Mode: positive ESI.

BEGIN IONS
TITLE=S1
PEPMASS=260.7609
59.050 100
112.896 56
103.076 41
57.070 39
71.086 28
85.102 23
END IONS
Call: No confident formula. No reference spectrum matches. The spectrum may be mixed. Observed at 1225 s. CE 35.

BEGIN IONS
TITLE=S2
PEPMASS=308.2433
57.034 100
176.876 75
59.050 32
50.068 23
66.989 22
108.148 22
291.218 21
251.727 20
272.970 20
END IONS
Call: Best ion formula, uncertain: C15H34NO5+. This ion alone may not settle the call. Much of the strong signal is not assigned to this ion. Observed at 1225 s. CE 35.

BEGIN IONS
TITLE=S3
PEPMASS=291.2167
59.049 100 C3H7O+
57.034 79 C3H5O+
68.027 72
176.876 65
153.893 64
53.072 58
END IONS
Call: Best ion formula, uncertain: C15H31O5+. Confidence 0.52. Observed at 1225 s. CE 35.

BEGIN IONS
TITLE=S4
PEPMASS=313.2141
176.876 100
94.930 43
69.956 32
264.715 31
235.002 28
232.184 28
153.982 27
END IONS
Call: Ion formula C16H34KO3+; adduct and structure open. This ion alone may not settle the call. Much of the strong signal is not assigned to this ion. Observed at 1225 s. CE 35.

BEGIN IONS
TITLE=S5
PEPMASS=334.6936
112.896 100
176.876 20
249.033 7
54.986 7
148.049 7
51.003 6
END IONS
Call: Likely inorganic or metal-containing ion. This scan alone may not settle the call. Confidence 0.78. Observed at 1225 s. CE 35.

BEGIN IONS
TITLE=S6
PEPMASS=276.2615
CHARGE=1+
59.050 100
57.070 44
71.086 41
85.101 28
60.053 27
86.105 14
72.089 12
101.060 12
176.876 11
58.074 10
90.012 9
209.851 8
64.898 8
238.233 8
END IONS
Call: Likely formula C16H34O3 ([M+H]+, ion C16H35O3+). The selected precursor is its M+1 isotope peak. Confidence 0.91. Observed at 1226 s. CE 35.

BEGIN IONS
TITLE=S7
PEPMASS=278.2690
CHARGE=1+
59.050 100 C3H7O+
103.076 66 C5H11O2+
57.070 37 C4H9+
71.086 26 C5H11+
85.102 23 C6H13+
121.086 11 C5H13O3+
149.024 6
219.058 5
201.047 4
END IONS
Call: Tentatively 1-[2-(2-methoxyethoxy)ethoxy]decane, CCCCCCCCCCOCCOCCOC or a related isomer (C15H32O3, [M+NH4]+). Confidence 0.52. Observed at 1226 s. CE 35.
Structure candidates for C15H32O3 [M+NH4]+, most likely first: 1-[2-(2-methoxyethoxy)ethoxy]decane, CCCCCCCCCCOCCOCCOC (52%) | 2-(1-decoxypropan-2-yloxy)ethanol, CCCCCCCCCCOCC(C)OCCO (4%) | none of these (44%)

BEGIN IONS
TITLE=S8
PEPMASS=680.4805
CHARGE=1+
495.268 100 C30H40O4P+
663.455 75 C42H64O4P+ (loss of NH3)
607.396 67 C38H56O4P+ (loss of C4H11N)
439.206 65 C26H32O4P+
383.143 54 C22H24O4P+
551.330 32 C34H48O4P+
176.876 24
327.080 21 C18H16O4P+
559.066 11
192.890 10
347.299 9
248.906 9
261.025 9
423.117 9
125.124 8
239.303 8
END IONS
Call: Likely Tris(2,4-di-tert-butylphenyl)phosphate, CC(C)(C)c1ccc(OP(=O)(Oc2ccc(C(C)(C)C)cc2C(C)(C)C)Oc2ccc(C(C)(C)C)cc2C(C)(C)C)c(C(C)(C)C)c1 (C42H63O4P, [M+NH4]+). Class: Organic phosphoric acids and derivatives. Confidence 0.82. Observed at 1227 s. CE 35.
Structure candidates for C42H63O4P [M+NH4]+, most likely first: Tris(2,4-di-tert-butylphenyl)phosphate, CC(C)(C)c1ccc(OP(=O)(Oc2ccc(C(C)(C)C)cc2C(C)(C)C)Oc2ccc(C(C)(C)C)cc2C(C)(C)C)c(C(C)(C)C)c1 (82%) | none of these (18%)

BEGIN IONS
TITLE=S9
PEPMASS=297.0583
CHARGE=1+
116.053 100 C5H10NS+
88.022 51 C3H6NS+
148.026 26
59.991 21 CH2NS+
94.930 10
72.081 9 C4H10N+
215.081 9
79.895 8
END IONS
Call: Best ion formula, uncertain: C9H17N2O5S2+. Confidence 0.87. Observed at 1227 s. CE 35.

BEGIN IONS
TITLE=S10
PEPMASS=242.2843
242.285 100 precursor
142.160 40 C9H20N+
100.113 18 C6H14N+
94.930 15
186.223 11 C12H28N+ (loss of C4H8)
184.206 7 C12H26N+ (loss of C4H10)
130.160 5 C8H20N+
112.896 4
58.065 3 C3H8N+
78.033 3
151.042 3
125.081 3
90.965 3
147.175 2
90.078 2
72.055 2
END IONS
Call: Likely Tetrabutylammonium, CCCC[N+](CCCC)(CCCC)CCCC (C16H36N, [M]+). Confidence 0.87. Observed at 1227 s. CE 35.
Structure candidates for C16H36N [M]+, most likely first: Tetrabutylammonium, CCCC[N+](CCCC)(CCCC)CCCC (87%) | none of these (13%)

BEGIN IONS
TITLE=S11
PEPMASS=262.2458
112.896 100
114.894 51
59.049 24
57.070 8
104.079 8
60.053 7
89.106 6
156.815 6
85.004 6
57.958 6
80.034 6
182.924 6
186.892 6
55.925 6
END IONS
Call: Ion formula C15H33O3+; adduct and structure open. The selected precursor is its M+1 isotope peak. Observed at 1228 s. CE 35.

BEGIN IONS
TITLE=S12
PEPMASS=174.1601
100.076 100 C5H10NO+ (loss of C3H10N2)
174.161 25 precursor
58.065 15 C3H8N+
72.045 9 C3H6NO+
156.150 6 C8H18N3+ (loss of H2O)
130.005 6
68.887 5
END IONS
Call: Tentatively N-[3-(3-aminopropylamino)propyl]acetamide, CC(=O)NCCCNCCCN (C8H19N3O, [M+H]+). Confidence 0.51. Observed at 1228 s. CE 35.
Structure candidates for C8H19N3O [M+H]+, most likely first: N-[3-(3-aminopropylamino)propyl]acetamide, CC(=O)NCCCNCCCN (51%) | none of these (49%)

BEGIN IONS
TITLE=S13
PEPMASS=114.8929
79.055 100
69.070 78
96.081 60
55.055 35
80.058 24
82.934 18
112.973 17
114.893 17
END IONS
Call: No confident formula. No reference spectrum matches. Observed at 1228 s. CE 35.

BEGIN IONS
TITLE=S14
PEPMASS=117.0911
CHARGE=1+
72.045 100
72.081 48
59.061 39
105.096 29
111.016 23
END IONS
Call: Likely formula C6H12O2 ([M+H]+, ion C6H13O2+). Much of the strong signal is not assigned to this ion. Observed at 1228 s. CE 35.

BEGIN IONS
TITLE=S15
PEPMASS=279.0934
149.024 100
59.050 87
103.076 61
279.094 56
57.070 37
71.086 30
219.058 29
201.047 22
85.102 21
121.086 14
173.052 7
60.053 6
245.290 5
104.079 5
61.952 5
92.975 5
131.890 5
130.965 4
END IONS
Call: Best ion formula, uncertain: C18H16OP+. The spectrum may be mixed. Observed at 1228 s. CE 35.

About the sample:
Species: Vibrio cholerae
Mass spectrometer: Thermo Fusion Orbitrap
Run details: strain: N16961 background; method: hilic pos; material: bacterial cells; factor: mutanat; sample source: Bacterial origin
Study: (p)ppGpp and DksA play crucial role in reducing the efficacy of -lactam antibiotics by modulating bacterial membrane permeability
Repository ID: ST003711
